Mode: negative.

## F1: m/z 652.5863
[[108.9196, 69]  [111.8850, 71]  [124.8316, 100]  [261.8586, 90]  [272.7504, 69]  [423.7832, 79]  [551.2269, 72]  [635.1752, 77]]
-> Reads as inorganic or metal-containing ion. Retention 583 s. CE 35.

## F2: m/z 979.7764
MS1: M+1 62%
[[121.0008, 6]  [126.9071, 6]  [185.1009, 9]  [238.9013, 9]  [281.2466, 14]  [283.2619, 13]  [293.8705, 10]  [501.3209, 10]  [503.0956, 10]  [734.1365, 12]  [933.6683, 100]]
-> Best ion formula, uncertain: C65H103O6-. Some main peaks are unassigned, so the spectrum may be mixed. Retention 584 s. CE 35.

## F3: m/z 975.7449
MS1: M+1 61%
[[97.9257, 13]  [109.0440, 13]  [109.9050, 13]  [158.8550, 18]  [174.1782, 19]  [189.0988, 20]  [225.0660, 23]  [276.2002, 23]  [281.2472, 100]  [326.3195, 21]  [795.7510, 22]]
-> Best ion formula, uncertain: C58H101O11-. The selected precursor is its M+2 isotope peak. Retention 576 s. CE 35.

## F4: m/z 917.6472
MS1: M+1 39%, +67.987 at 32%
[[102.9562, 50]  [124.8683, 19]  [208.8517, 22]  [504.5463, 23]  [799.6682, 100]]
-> Best ion formula, uncertain: C48H96ClN2NaO8P-. Another ion of the same compound would help confirm this. Retention 578 s. CE 35.
Assigned peaks: m/z 504.5463 C35H70N-

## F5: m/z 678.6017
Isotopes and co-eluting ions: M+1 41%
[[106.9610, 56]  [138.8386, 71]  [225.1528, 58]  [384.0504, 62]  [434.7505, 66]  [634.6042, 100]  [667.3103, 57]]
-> Best ion formula, uncertain: C42H80NO5-. This scan alone may not settle the call. Some main peaks are unassigned, so the spectrum may be mixed. Retention 583 s. CE 35.

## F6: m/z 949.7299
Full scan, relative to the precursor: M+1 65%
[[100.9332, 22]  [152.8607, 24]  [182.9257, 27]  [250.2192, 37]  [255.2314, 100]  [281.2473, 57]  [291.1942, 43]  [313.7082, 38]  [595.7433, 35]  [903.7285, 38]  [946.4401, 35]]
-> Best ion formula, uncertain: C56H101O11-. Retention 582 s. CE 35.
Assigned peaks: m/z 903.7285 C55H99O9-; m/z 291.1942 C18H27O3-; m/z 281.2473 C18H33O2-; m/z 255.2314 C16H31O2-

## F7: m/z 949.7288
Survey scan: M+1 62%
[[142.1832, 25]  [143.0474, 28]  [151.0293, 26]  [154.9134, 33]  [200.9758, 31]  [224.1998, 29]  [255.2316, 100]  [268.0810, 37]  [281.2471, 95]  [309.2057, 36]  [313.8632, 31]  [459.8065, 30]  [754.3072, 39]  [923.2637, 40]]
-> Best ion formula, uncertain: C56H101O11-. This scan alone may not settle the call. Some main peaks are unassigned, so the spectrum may be mixed. Retention 575 s. CE 35.

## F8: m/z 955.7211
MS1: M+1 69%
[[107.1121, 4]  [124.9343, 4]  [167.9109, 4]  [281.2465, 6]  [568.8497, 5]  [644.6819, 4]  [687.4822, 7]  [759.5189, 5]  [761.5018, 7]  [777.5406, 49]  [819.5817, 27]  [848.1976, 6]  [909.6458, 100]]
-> Best ion formula, uncertain: C56H100NaO10-. Another ion of the same compound would help confirm this. Some main peaks are unassigned, so the spectrum may be mixed. Retention 577 s. CE 35.

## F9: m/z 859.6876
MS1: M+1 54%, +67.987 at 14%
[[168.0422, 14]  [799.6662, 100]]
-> C48H96N2O8P-; most likely C47H95N2O6P as [M+HCOO]-. No structure assigned. Retention 582 s. CE 35.
Assigned peaks: m/z 799.6662 C46H92N2O6P-; m/z 168.0422 C4H11NO4P-

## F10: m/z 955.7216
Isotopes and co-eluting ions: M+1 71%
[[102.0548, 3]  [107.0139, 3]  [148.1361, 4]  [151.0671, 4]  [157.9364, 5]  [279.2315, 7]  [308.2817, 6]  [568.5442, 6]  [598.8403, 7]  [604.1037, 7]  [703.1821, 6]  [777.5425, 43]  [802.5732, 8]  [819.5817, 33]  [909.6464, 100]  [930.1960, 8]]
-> Best ion formula, uncertain: C56H100NaO10-. Another ion of the same compound would help confirm this. Some main peaks are unassigned, so the spectrum may be mixed. Retention 574 s. CE 35.

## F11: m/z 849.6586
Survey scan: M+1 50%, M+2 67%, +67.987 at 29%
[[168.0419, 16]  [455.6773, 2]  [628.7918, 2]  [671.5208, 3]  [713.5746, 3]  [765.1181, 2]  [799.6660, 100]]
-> A weak lead: SM 42:1;O2, C47H95N2O6P, [M+Cl]-. Retention 578 s. CE 35.

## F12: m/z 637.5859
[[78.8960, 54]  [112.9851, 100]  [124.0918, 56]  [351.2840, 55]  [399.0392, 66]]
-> Best ion formula, uncertain: C39H77N2O4-. This scan alone may not settle the call. Some main peaks are unassigned, so the spectrum may be mixed. Retention 579 s. CE 35.

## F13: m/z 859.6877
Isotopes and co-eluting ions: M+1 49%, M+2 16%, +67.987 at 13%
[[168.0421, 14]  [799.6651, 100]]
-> A weak lead: PE-Cer 44:1;O2, C46H93N2O6P, [M+CH3COO]-. Retention 576 s. CE 35.
Assigned peaks: m/z 799.6651 C46H92N2O6P-; m/z 168.0421 C4H11NO4P-

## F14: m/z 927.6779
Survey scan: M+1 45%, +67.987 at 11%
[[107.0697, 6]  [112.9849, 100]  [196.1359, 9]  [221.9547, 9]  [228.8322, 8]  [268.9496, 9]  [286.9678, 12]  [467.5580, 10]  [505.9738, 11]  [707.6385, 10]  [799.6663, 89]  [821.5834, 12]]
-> Best ion formula, uncertain: C49H97N2NaO10P-. Another ion of the same compound would help confirm this. Retention 576 s. CE 35.
Assigned peaks: m/z 112.9849 C2H2NaO4-; m/z 107.0697 C4H11O3-

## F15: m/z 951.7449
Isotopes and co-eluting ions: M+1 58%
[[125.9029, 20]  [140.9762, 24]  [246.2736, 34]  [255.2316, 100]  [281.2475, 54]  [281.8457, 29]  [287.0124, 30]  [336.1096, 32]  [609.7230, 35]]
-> Best ion formula, uncertain: C63H99O6-. Retention 579 s. CE 35.

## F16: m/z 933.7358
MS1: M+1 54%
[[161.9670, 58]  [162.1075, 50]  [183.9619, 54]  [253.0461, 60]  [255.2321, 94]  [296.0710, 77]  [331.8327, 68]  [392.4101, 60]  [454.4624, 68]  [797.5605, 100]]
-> Best ion formula, uncertain: C56H101O10-. This scan alone may not settle the call. Some main peaks are unassigned, so the spectrum may be mixed. Retention 581 s. CE 35.

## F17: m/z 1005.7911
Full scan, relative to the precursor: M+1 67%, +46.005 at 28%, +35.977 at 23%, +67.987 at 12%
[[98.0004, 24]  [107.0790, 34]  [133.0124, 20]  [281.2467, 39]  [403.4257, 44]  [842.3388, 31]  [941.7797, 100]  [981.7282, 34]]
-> Best ion formula, uncertain: C67H105O6-. Retention 578 s. CE 35.
Assigned peaks: m/z 941.7797 C66H101O3-; m/z 403.4257 C29H55-; m/z 281.2467 C18H33O2-; m/z 133.0124 C4H5O5-

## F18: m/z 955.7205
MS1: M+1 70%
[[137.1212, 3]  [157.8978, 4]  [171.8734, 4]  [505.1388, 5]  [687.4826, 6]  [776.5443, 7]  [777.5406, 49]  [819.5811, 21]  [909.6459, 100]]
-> Best ion formula, uncertain: C56H100NaO10-. Another ion of the same compound would help confirm this. Some main peaks are unassigned, so the spectrum may be mixed. Retention 581 s. CE 35.

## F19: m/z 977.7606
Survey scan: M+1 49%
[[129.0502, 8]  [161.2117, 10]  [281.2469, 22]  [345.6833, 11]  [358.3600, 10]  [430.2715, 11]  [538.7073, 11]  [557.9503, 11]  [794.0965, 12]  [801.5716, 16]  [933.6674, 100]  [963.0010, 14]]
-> Best ion formula, uncertain: C65H101O6-. This scan alone may not settle the call. Some main peaks are unassigned, so the spectrum may be mixed. Retention 575 s. CE 35.

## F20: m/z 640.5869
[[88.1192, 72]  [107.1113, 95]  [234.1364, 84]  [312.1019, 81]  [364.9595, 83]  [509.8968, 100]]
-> Best ion formula, uncertain: C39H78NO5-. This scan alone may not settle the call. Some main peaks are unassigned, so the spectrum may be mixed. Retention 575 s. CE 35.

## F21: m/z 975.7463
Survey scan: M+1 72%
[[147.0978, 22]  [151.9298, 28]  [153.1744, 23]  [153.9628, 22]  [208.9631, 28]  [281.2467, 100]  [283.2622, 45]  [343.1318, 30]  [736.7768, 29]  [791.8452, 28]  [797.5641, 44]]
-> Best ion formula, uncertain: C65H99O6-. Retention 584 s. CE 35.
Assigned peaks: m/z 797.5641 C52H77O6-; m/z 343.1318 C23H19O3-; m/z 283.2622 C18H35O2-; m/z 281.2467 C18H33O2-

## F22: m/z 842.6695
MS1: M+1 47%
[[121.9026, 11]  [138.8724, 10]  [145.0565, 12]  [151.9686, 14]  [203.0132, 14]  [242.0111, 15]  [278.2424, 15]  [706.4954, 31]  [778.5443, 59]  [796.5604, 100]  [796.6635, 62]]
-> The ion is C48H92NO10-. Some main peaks are unassigned, so the spectrum may be mixed. Retention 577 s. CE 35.

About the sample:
Species: Homo sapiens
MS platform: Obitrap ID-X Tribrid
Study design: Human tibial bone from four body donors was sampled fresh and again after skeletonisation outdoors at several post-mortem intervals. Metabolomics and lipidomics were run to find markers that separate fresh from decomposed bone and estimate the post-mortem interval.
Sample: time: 2-10 days (fresh, pre-placement); material: tibial bone; method: HILIC, negative ESI, metabolomics; clinical group: deceased body donor; decomposition stage: Fresh
Project: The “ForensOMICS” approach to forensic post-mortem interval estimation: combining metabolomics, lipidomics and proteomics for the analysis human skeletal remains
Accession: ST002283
